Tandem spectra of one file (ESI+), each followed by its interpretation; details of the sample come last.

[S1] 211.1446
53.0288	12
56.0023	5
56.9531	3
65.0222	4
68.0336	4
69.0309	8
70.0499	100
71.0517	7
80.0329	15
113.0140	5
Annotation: Ion formula probably C11H19N2O2+. A better scan would help confirm this. Some main peaks are unassigned, so the spectrum may be mixed. It comes off at 1.2 min.

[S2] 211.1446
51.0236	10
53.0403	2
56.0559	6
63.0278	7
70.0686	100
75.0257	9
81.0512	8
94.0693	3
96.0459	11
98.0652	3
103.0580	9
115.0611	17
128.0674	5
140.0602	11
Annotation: Ion formula C11H19N2O2+; adduct and structure open. A better scan would help confirm this. Some main peaks are unassigned, so the spectrum may be mixed. It comes off at 1.2 min.

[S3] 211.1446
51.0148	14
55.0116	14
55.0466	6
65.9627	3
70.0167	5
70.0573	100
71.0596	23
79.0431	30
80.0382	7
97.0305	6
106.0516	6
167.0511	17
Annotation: Ion formula probably C11H19N2O2+. A better scan would help confirm this. Some main peaks are unassigned, so the spectrum may be mixed. It comes off at 1.2 min.

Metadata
Source: Antarctic bacteria
Acquired on: Agilent QTOF
Study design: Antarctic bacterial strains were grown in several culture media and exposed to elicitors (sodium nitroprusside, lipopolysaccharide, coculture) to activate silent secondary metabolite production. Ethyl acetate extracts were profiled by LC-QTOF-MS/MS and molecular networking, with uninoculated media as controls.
Medium: IMA
Treatment: lipopolysaccharide (LPS)
Data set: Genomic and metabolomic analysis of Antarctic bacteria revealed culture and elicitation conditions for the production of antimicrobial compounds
Tags: Metabolome, Antarctic, Bacteria
